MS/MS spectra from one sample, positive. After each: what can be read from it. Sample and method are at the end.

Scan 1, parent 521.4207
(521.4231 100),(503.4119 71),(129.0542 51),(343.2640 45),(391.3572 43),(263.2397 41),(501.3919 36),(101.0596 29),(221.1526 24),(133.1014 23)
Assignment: Tentative composition C32H57O5+. RT 324 s.

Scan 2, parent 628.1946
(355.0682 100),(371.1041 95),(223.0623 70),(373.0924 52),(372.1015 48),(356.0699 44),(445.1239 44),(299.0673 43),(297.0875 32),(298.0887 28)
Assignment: Reads as siloxane background ion. A better scan would help confirm this. Estimated probability 0.93. RT 343 s.

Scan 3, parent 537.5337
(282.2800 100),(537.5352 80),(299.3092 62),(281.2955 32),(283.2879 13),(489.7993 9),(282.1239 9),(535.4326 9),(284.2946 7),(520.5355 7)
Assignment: Tentatively N-[2-(hexadecanoylamino)ethyl]hexadecanamide, CCCCCCCCCCCCCCCC(=O)NCCNC(=O)CCCCCCCCCCCCCCC or a related isomer (C34H68N2O2, [M+H]+). Likely class: Fatty Acyls. A better scan would help confirm this. Estimated probability 0.63. RT 360 s.
Candidates for C34H68N2O2 [M+H]+, with the chance of each: N-[2-(hexadecanoylamino)ethyl]hexadecanamide, CCCCCCCCCCCCCCCC(=O)NCCNC(=O)CCCCCCCCCCCCCCC (63%); none of these (37%)
Peak assignments: 537.5352: C34H69N2O2+ precursor; 284.2946: C18H38NO+; 282.2800: C18H36NO+; 281.2955: C18H37N2+

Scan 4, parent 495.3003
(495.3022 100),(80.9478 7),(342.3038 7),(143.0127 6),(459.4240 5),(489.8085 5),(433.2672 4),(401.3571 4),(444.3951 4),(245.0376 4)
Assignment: Ion formula C29H45NaO3P+; adduct and structure open. Another ion of the same compound would help confirm this. RT 355 s.

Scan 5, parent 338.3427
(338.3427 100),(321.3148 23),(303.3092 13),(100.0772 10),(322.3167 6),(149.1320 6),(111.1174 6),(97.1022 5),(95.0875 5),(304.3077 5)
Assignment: Probably FA 22:1 amide, C22H43NO, as [M+H]+. RT 354 s.

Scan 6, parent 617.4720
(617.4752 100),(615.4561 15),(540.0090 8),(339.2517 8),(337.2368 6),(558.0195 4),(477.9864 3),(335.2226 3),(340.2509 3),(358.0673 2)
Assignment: Tentative composition C36H66NaO6+. A better scan would help confirm this. RT 345 s.

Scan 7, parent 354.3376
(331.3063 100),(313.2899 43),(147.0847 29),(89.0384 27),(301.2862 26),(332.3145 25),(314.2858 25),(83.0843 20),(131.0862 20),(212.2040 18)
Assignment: Ion formula C22H44NO2+; adduct and structure open. A better scan would help confirm this. Some main peaks are unassigned, so the spectrum may be mixed. RT 317 s.

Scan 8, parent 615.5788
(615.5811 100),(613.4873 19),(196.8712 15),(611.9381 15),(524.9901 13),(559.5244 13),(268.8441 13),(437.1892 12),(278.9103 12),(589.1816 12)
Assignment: Tentative composition C38H76N2NaO2+. Another ion of the same compound would help confirm this. Some main peaks are unassigned, so the spectrum may be mixed. RT 374 s.

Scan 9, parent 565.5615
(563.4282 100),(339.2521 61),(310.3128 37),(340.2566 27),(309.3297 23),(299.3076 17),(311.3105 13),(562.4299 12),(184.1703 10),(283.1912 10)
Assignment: Tentative composition C36H73N2O2+. A better scan would help confirm this. Some main peaks are unassigned, so the spectrum may be mixed. RT 335 s.

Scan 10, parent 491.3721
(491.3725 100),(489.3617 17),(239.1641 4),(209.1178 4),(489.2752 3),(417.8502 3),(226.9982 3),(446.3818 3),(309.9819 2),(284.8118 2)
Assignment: Tentative composition C30H51O5+. RT 326 s.

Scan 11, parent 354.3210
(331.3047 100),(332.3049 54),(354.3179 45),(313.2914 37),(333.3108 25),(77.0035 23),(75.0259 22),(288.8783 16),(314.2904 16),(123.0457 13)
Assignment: No annotation. RT 337 s.

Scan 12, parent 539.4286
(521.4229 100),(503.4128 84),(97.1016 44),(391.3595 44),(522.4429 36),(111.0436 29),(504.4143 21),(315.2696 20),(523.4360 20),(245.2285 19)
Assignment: Tentative composition C32H59O6+. A better scan would help confirm this. RT 324 s.

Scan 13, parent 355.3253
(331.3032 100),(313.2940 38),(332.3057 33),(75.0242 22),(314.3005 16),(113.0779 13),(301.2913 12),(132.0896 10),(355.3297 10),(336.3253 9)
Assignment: Mass differences fit 3 H2O to 301.2913. RT 316 s.

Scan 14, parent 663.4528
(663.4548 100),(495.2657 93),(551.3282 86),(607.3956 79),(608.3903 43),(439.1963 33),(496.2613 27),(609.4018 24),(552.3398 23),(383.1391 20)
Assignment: Tentatively Tris(2,4-di-tert-butylphenyl)phosphate, CC(C)(C)c1ccc(OP(=O)(Oc2ccc(C(C)(C)C)cc2C(C)(C)C)Oc2ccc(C(C)(C)C)cc2C(C)(C)C)c(C(C)(C)C)c1 (C42H63O4P, [M+H]+). Likely class: Organic phosphoric acids and derivatives. Estimated probability 0.63. RT 377 s.
Candidates for C42H63O4P [M+H]+, with the chance of each: Tris(2,4-di-tert-butylphenyl)phosphate, CC(C)(C)c1ccc(OP(=O)(Oc2ccc(C(C)(C)C)cc2C(C)(C)C)Oc2ccc(C(C)(C)C)cc2C(C)(C)C)c(C(C)(C)C)c1 (63%); tris(2,6-ditert-butylphenyl) phosphate, CC(C)(C)c1cccc(C(C)(C)C)c1OP(=O)(Oc1c(C(C)(C)C)cccc1C(C)(C)C)Oc1c(C(C)(C)C)cccc1C(C)(C)C (7%); tris(2,5-ditert-butylphenyl) phosphate, CC(C)(C)c1ccc(C(C)(C)C)c(OP(=O)(Oc2cc(C(C)(C)C)ccc2C(C)(C)C)Oc2cc(C(C)(C)C)ccc2C(C)(C)C)c1 (4%); tris(2,3-ditert-butylphenyl) phosphate, CC(C)(C)c1cccc(OP(=O)(Oc2cccc(C(C)(C)C)c2C(C)(C)C)Oc2cccc(C(C)(C)C)c2C(C)(C)C)c1C(C)(C)C (3%); none of these (23%)
Peak assignments: 663.4548: C42H64O4P+ precursor; 551.3282: C34H48O4P+; 495.2657: C30H40O4P+; 383.1391: C22H24O4P+

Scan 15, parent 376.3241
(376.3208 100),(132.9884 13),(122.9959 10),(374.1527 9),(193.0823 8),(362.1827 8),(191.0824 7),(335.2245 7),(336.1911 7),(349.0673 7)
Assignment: Tentative composition C24H42NO2+. A better scan would help confirm this. RT 319 s.

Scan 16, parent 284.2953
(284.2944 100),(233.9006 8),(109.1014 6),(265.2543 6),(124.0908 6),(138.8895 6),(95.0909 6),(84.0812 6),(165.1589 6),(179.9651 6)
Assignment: Tentative composition C18H38NO+. RT 331 s.

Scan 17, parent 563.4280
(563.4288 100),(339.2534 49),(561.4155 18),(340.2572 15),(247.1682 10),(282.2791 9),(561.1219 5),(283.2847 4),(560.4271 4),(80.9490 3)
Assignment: Ion C32H60NaO6+, likely [M+Na]+ of C32H60O6; structure open. A better scan would help confirm this. Estimated probability 0.72. RT 327 s.
Peak assignments: 563.4288: C32H60NaO6+ precursor; 339.2534: C20H35O4+

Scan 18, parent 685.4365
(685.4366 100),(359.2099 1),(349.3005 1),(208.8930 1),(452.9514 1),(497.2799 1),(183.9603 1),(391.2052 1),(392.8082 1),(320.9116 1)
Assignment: Ion formula C42H63NaO4P+; adduct and structure open. Another ion of the same compound would help confirm this. RT 381 s.

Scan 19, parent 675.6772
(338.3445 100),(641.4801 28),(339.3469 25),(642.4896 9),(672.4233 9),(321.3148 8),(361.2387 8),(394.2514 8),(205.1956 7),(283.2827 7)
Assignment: Ion formula C44H87N2O2+; adduct and structure open. A better scan would help confirm this. RT 356 s.

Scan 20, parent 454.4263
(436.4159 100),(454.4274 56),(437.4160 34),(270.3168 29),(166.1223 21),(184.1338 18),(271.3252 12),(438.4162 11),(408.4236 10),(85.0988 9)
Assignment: Ion formula C28H56NO3+; adduct and structure open. A better scan would help confirm this. Estimated probability 0.92. RT 353 s.
Peak assignments: 454.4274: C28H56NO3+ precursor; 436.4159: C28H54NO2+ (H2O lost); 270.3168: C18H40N+; 184.1338: C10H18NO2+; 166.1223: C10H16NO+

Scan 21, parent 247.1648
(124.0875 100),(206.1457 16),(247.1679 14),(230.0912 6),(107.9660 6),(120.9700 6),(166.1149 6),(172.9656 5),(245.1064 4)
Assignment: Tentative composition C12H19N6+. A better scan would help confirm this. Estimated probability 0.90. RT 351 s.
Peak assignments: 247.1679: C12H19N6+ precursor; 124.0875: C6H10N3+

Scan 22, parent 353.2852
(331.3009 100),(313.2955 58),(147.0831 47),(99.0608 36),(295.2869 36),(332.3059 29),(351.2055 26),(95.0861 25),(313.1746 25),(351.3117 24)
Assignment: Fragments with one fitting formula: 95.0861 C7H11+. RT 326 s.

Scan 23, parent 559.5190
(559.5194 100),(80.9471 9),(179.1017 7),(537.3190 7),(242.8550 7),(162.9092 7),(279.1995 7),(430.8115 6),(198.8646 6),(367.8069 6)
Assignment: Tentative composition C34H68N2NaO2+. Another ion of the same compound would help confirm this. RT 359 s.

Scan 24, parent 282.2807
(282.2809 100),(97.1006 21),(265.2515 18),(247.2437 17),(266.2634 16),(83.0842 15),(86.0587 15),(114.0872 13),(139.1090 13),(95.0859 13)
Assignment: Probably FA 18:1 amide, C18H35NO, as [M+H]+. RT 313 s.

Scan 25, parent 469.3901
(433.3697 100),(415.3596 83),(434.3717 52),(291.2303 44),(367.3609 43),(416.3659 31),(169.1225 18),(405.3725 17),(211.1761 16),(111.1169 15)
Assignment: Tentative composition C28H53O5+. A better scan would help confirm this. Estimated probability 0.77. RT 324 s.
Peak assignments: 433.3697: C28H49O3+ (2 H2O lost); 415.3596: C28H47O2+ (3 H2O lost); 405.3725: C27H49O2+ (CH2O2 + H2O lost); 169.1225: C10H17O2+; 111.1169: C8H15+

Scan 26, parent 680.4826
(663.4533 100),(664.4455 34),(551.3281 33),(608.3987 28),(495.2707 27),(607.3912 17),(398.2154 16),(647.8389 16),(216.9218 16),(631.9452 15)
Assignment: Tentative composition C42H67NO4P+. Likely class: Organic phosphoric acids and derivatives. A better scan would help confirm this. Estimated probability 0.84. RT 382 s.
Peak assignments: 664.4455: C41H63NO4P+ (CH4 lost); 663.4533: C42H64O4P+ (NH3 lost); 607.3912: C38H56O4P+ (C4H11N lost); 551.3281: C34H48O4P+

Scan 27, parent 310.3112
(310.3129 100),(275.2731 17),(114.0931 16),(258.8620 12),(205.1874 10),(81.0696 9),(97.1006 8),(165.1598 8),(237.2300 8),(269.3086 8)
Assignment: Mass differences fit H2O + NH3 to 275.2731. Fragments with one fitting formula: 97.1006 C7H13+. RT 334 s.

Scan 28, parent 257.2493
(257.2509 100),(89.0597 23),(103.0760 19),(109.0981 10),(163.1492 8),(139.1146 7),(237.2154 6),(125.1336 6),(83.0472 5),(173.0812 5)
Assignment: Fragments with one fitting formula: 125.1336 C9H17+, 89.0597 C4H9O2+. RT 325 s.

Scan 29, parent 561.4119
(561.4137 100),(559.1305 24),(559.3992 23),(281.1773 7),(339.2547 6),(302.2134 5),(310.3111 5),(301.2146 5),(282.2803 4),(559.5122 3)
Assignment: Tentative composition C32H58NaO6+. A better scan would help confirm this. RT 326 s.

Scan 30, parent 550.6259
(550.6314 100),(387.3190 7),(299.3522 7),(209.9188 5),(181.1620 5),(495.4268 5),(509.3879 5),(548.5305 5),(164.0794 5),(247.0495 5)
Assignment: Tentative composition C38H80N+. A better scan would help confirm this. RT 352 s.

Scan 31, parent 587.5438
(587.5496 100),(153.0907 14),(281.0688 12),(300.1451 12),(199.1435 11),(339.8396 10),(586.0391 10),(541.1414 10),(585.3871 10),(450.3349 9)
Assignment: Ion formula C36H72N2NaO2+; adduct and structure open. Another ion of the same compound would help confirm this. RT 323 s.

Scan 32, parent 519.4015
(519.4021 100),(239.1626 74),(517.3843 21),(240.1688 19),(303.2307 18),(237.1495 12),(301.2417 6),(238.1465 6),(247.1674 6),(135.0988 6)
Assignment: Tentative composition C32H55O5+. A better scan would help confirm this. Estimated probability 0.68. RT 346 s.
Peak assignments: 519.4021: C32H55O5+ precursor; 303.2307: C20H31O2+; 247.1674: C16H23O2+; 239.1626: C14H23O3+; 237.1495: C14H21O3+

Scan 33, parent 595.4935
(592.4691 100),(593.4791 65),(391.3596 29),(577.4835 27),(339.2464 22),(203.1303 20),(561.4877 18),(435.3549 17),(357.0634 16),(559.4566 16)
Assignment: Tentative composition C36H67O6+. RT 345 s.

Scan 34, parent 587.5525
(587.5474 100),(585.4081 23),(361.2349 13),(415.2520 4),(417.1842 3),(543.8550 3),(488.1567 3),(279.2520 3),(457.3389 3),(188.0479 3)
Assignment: Tentative composition C36H72N2NaO2+. Another ion of the same compound would help confirm this. RT 327 s.

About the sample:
Species: Homo sapiens
Instrument: maXis
Data set: DrugMetabolism
